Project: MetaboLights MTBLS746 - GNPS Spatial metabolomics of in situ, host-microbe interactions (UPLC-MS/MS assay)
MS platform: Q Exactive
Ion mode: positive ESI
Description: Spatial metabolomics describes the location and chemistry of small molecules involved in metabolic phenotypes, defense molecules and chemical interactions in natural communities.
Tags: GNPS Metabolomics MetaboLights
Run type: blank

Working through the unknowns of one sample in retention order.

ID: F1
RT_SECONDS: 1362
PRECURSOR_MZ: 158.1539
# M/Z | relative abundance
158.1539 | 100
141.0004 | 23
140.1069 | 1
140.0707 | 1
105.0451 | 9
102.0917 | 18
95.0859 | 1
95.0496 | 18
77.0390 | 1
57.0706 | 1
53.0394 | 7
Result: Ion C9H20NO+, likely [M+H]+ of C9H19NO; structure open.

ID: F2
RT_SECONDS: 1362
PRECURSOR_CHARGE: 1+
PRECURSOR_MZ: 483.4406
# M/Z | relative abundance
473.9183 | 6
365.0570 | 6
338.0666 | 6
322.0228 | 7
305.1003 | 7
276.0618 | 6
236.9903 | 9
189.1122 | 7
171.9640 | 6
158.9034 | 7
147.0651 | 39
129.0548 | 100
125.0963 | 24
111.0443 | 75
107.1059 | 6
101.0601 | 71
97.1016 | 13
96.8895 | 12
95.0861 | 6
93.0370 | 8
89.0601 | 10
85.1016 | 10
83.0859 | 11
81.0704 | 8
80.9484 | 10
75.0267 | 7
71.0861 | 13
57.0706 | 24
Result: Ion C30H59O4+, likely [M+H]+ of C30H58O4; structure open. Likely class: Fatty Acyls. (p = 0.95).
Peak assignments: m/z 189.1122 C9H17O4+; m/z 147.0651 C6H11O4+; m/z 129.0548 C6H9O3+; m/z 125.0963 C8H13O+; m/z 111.0443 C6H7O2+; m/z 101.0601 C5H9O2+; m/z 97.1016 C7H13+; m/z 95.0861 C7H11+; m/z 85.1016 C6H13+; m/z 83.0859 C6H11+; m/z 81.0704 C6H9+; m/z 71.0861 C5H11+; m/z 57.0706 C4H9+
Ranked candidates for C30H58O4 [M+H]+: 6-oxo-6-tetracosoxyhexanoic acid, CCCCCCCCCCCCCCCCCCCCCCCCOC(=O)CCCCC(=O)O: 0.08; didodecyl hexanedioate, CCCCCCCCCCCCOC(=O)CCCCC(=O)OCCCCCCCCCCCC: 0.06; 6-O-tridecyl 1-O-undecyl hexanedioate, CCCCCCCCCCCCCOC(=O)CCCCC(=O)OCCCCCCCCCCC: 0.04; none of these: 0.82

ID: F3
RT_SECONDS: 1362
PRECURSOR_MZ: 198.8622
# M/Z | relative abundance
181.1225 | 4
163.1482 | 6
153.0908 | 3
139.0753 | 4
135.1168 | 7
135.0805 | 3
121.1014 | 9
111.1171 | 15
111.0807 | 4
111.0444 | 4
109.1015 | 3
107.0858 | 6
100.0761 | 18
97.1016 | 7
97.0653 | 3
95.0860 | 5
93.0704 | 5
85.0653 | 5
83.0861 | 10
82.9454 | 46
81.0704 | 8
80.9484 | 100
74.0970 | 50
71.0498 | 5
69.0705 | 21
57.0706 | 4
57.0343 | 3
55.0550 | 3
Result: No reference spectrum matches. No confident formula.

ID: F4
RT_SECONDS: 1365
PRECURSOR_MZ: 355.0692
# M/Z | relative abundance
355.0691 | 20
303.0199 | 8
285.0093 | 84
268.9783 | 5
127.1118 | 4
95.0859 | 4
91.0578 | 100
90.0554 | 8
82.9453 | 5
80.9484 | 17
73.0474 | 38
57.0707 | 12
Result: Reads as siloxane background ion. (p = 0.95)

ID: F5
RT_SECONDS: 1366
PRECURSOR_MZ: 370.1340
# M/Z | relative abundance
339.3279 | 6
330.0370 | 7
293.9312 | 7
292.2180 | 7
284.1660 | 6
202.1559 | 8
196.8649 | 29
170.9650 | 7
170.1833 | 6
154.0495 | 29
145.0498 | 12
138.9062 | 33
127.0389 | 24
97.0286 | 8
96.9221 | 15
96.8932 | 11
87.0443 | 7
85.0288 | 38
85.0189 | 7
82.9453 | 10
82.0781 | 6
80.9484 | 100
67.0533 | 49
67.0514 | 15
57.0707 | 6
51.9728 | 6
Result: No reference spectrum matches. No confident formula. Small ions: 97.0286 C5H5O2+, 87.0443 C4H7O2+, 85.0288 C4H5O2+, 57.0707 C4H9+.

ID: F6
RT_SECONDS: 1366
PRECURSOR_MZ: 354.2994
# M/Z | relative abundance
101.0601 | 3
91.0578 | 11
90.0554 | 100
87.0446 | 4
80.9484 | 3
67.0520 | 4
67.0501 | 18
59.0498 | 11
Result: Ion C21H40NO3+, likely [M+H]+ of C21H39NO3; structure open. Likely class: Carboxylic acids and derivatives. (p = 0.72).
Peak assignments: m/z 90.0554 C3H8NO2+; m/z 59.0498 C3H7O+

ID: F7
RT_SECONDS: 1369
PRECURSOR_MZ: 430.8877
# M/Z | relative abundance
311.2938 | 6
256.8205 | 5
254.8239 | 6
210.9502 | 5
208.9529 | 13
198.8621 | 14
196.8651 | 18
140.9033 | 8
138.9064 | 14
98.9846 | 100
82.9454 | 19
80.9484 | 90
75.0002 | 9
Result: Reads as inorganic or metal-containing ion. (p = 0.80)

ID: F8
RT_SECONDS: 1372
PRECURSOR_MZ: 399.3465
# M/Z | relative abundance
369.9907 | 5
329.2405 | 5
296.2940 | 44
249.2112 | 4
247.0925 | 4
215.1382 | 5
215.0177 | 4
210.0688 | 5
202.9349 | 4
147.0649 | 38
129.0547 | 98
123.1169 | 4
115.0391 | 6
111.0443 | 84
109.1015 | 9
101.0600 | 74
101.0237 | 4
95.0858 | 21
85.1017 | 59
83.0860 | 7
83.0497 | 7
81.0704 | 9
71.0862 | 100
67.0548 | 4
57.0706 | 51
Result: Ion C24H47O4+, likely [M+H]+ of C24H46O4; structure open. Likely class: Fatty Acyls. (p = 0.98).
Peak assignments: m/z 147.0649 C6H11O4+; m/z 129.0547 C6H9O3+; m/z 123.1169 C9H15+; m/z 115.0391 C5H7O3+; m/z 111.0443 C6H7O2+; m/z 109.1015 C8H13+; m/z 101.0600 C5H9O2+; m/z 101.0237 C4H5O3+; m/z 95.0858 C7H11+; m/z 85.1017 C6H13+; m/z 83.0860 C6H11+; m/z 83.0497 C5H7O+; m/z 81.0704 C6H9+; m/z 71.0862 C5H11+; m/z 57.0706 C4H9+
Ranked candidates for C24H46O4 [M+H]+: bis(7-methyloctyl) hexanedioate, CC(C)CCCCCCOC(=O)CCCCC(=O)OCCCCCCC(C)C: 0.16; dinonyl hexanedioate, CCCCCCCCCOC(=O)CCCCC(=O)OCCCCCCCCC: 0.03; none of these: 0.81

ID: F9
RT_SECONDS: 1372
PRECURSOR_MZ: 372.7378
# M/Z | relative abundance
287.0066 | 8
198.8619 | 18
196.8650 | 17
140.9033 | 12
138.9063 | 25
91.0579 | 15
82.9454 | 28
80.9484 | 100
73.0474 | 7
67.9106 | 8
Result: Reads as inorganic or metal-containing ion. (p = 0.80)

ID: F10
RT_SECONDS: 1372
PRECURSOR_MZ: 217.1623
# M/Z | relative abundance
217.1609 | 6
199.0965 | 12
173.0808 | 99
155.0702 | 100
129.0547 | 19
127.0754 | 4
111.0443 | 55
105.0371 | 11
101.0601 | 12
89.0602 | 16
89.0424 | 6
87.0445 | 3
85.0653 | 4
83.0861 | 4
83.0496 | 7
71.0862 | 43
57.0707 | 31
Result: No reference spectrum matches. No confident formula. Small ions: 71.0862 C5H11+, 57.0707 C4H9+.

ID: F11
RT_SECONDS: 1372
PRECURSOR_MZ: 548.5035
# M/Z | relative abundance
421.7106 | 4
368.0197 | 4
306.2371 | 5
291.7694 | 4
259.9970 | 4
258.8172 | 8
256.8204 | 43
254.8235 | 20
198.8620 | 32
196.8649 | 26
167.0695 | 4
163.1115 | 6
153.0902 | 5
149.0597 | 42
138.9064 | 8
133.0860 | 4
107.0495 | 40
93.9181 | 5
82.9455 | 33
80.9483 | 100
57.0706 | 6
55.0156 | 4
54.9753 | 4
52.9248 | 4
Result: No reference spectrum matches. No confident formula. Small ions: 107.0495 C7H7O+, 57.0706 C4H9+.

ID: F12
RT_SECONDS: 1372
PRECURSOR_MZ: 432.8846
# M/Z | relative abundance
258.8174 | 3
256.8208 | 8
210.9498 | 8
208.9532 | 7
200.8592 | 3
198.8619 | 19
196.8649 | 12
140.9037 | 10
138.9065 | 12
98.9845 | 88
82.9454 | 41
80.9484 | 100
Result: Reads as inorganic or metal-containing ion. (p = 0.80)

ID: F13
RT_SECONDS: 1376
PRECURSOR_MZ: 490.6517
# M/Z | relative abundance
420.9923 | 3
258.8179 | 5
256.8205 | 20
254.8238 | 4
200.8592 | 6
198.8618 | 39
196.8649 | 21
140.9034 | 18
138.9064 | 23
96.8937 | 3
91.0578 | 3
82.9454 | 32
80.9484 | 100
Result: Reads as inorganic or metal-containing ion. (p = 0.80)

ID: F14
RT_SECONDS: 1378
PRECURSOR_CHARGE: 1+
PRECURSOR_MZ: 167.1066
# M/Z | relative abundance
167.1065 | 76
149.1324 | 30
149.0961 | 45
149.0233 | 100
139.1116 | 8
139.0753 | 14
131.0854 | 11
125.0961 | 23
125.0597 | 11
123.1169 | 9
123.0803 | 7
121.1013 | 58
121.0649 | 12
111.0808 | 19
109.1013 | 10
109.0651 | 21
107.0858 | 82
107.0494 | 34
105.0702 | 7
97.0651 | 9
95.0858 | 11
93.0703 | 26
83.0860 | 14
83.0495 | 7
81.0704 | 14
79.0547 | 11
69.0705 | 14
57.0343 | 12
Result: Ion C10H15O2+, likely [M+H]+ of C10H14O2; structure open. (p = 0.78).
Peak assignments: m/z 167.1065 C10H15O2+ (precursor); m/z 149.0961 C10H13O+; m/z 139.1116 C9H15O+; m/z 139.0753 C8H11O2+; m/z 131.0854 C10H11+; m/z 125.0961 C8H13O+; m/z 125.0597 C7H9O2+; m/z 123.1169 C9H15+; m/z 123.0803 C8H11O+; m/z 121.1013 C9H13+; m/z 121.0649 C8H9O+; m/z 111.0808 C7H11O+; m/z 109.1013 C8H13+; m/z 109.0651 C7H9O+; m/z 107.0858 C8H11+; m/z 107.0494 C7H7O+; m/z 105.0702 C8H9+; m/z 97.0651 C6H9O+; m/z 95.0858 C7H11+; m/z 93.0703 C7H9+; m/z 83.0860 C6H11+; m/z 83.0495 C5H7O+; m/z 81.0704 C6H9+; m/z 79.0547 C6H7+; m/z 69.0705 C5H9+; m/z 57.0343 C3H5O+

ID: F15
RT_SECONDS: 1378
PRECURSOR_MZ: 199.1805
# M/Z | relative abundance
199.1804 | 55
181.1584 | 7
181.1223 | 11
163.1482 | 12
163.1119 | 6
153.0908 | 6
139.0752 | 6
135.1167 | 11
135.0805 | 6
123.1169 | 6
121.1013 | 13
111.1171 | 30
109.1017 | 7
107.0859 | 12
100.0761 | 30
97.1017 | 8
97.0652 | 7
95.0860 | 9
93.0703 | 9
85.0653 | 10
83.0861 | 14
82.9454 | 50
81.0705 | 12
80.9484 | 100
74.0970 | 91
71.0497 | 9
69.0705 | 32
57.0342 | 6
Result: Tentative composition C11H23N2O+. The call may need more than this one scan. (p = 0.81).
Peak assignments: m/z 199.1804 C11H23N2O+ (precursor); m/z 135.1167 C10H15+; m/z 123.1169 C9H15+; m/z 121.1013 C9H13+; m/z 111.1171 C8H15+; m/z 109.1017 C8H13+; m/z 107.0859 C8H11+; m/z 100.0761 C5H10NO+; m/z 97.1017 C7H13+; m/z 97.0652 C6H9O+; m/z 95.0860 C7H11+; m/z 93.0703 C7H9+; m/z 85.0653 C5H9O+; m/z 83.0861 C6H11+; m/z 81.0705 C6H9+; m/z 74.0970 C4H12N+; m/z 71.0497 C4H7O+; m/z 69.0705 C5H9+; m/z 57.0342 C3H5O+
Ranked candidates for C11H22N2O [M+H]+: 3-cyclohexyl-1,1-diethylurea, CCN(CC)C(=O)NC1CCCCC1: 0.10; none of these: 0.90
